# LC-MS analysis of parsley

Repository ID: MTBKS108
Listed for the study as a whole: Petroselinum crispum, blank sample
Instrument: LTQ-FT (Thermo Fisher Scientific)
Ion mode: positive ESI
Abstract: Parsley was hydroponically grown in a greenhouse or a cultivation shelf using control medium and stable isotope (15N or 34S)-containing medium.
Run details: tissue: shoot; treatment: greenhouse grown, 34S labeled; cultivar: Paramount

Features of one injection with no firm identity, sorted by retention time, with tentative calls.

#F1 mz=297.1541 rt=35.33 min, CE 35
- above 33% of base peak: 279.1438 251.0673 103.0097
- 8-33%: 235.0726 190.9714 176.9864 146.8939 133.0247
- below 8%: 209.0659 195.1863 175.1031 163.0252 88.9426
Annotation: Tentative composition C12H25O8+. Some main peaks are unassigned, so the spectrum may be mixed.

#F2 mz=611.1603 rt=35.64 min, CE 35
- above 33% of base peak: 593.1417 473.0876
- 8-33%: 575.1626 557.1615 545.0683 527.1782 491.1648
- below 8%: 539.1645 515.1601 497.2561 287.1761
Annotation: Tentative composition C27H31O16+. A better scan would help confirm this.

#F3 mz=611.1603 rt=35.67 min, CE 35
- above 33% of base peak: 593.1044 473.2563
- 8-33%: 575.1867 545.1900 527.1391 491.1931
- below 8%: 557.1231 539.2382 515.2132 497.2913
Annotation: Tentative composition C27H31O16+. Some main peaks are unassigned, so the spectrum may be mixed.

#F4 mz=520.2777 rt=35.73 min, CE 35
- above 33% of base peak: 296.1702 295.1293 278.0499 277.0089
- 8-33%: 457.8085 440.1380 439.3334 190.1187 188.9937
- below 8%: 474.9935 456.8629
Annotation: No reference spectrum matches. Formula candidates: C23H43N3O8P+, score 0.26.

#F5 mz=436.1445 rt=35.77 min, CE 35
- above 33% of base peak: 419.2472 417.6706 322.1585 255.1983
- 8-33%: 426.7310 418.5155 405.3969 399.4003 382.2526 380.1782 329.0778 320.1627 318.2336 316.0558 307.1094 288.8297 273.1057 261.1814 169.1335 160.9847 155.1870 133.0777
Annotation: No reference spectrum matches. No formula scored well.

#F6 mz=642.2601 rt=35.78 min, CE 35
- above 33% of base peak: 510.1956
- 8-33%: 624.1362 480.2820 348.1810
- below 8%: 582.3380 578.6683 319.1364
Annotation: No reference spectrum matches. Formula candidates: C26H44NO17+, score 0.61. If C26H44NO17+: main product ions: 510.1956 C24H32NO11+, 480.2820 C22H42NO10+, 348.1810 C19H26NO5+.

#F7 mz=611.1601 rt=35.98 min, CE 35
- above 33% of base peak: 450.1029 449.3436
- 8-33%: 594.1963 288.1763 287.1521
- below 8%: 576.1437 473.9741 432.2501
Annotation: The ion is C27H31O16+. A better scan would help confirm this. Some main peaks are unassigned, so the spectrum may be mixed.

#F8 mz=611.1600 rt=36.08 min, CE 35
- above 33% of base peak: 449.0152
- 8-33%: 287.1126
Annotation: The ion is C27H31O16+. A better scan would help confirm this. Some main peaks are unassigned, so the spectrum may be mixed.

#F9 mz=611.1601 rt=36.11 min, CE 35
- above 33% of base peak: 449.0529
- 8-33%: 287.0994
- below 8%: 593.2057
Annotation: The ion is C27H31O16+. A better scan would help confirm this.

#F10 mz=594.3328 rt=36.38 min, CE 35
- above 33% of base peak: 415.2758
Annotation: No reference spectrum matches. Formula candidates: C28H54NO8P2+, score 0.29.

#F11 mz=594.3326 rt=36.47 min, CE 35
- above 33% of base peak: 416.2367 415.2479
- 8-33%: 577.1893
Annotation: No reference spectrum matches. Formula candidates: C37H44N3O4+, score 0.25.

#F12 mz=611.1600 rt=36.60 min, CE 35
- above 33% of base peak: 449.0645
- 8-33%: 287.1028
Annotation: The ion is C27H31O16+. A better scan would help confirm this. Some main peaks are unassigned, so the spectrum may be mixed.

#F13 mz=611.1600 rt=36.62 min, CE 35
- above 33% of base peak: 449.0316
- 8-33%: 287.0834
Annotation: The ion is C27H31O16+. A better scan would help confirm this.

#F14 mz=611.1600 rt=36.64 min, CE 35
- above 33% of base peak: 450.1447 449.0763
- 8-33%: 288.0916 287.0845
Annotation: The ion is C27H31O16+. A better scan would help confirm this. Some main peaks are unassigned, so the spectrum may be mixed.

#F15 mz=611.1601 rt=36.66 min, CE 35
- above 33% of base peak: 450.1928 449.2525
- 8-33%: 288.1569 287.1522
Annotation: The ion is C27H31O16+. A better scan would help confirm this.

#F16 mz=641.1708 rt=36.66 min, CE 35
- above 33% of base peak: 479.0667 [C17H19O16+]
- 8-33%: 317.0953 [C24H13O+]
Annotation: Tentative composition C28H33O17+. A better scan would help confirm this.
Possible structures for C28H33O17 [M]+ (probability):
- Petunidin 3,5-O-diglucoside, COc1cc(-c2[o+]c3cc(O)cc(OC4OC(CO)C(O)C(O)C4O)c3cc2OC2OC(CO)C(O)C(O)C2O)cc(O)c1O: 0.18
- COc1cc(-c2[o+]c3cc(OC4OC(CO)C(O)C(O)C4O)cc(O)c3cc2OC2OC(CO)C(O)C(O)C2O)cc(O)c1O: 0.03
- not listed: 0.79

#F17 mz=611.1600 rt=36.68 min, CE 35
- above 33% of base peak: 450.0781 [C20H18O12+•]
- 8-33%: 449.0392 288.1571 287.0696 [C19H11O3+]
Annotation: The ion is C27H31O16+. A better scan would help confirm this.

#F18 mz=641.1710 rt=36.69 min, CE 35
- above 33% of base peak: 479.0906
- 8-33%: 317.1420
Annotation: Tentative composition C28H33O17+. A better scan would help confirm this. Some main peaks are unassigned, so the spectrum may be mixed.

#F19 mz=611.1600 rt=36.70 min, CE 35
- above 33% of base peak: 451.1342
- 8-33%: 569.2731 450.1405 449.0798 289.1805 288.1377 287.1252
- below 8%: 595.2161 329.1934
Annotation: The ion is C27H31O16+. A better scan would help confirm this. Some main peaks are unassigned, so the spectrum may be mixed.

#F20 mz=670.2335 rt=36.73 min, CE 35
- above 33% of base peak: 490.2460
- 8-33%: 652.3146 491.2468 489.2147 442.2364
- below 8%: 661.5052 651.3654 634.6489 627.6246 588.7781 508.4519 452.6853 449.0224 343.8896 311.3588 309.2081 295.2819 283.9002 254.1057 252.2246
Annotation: Tentative composition C30H40NO16+.

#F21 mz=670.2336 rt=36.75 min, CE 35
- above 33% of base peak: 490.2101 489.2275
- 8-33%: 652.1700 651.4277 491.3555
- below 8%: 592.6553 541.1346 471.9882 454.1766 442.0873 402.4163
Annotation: Tentative composition C30H40NO16+. A better scan would help confirm this.

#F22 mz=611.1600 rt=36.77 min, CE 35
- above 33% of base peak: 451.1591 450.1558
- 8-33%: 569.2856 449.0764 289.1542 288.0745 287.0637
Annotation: The ion is C27H31O16+. A better scan would help confirm this.
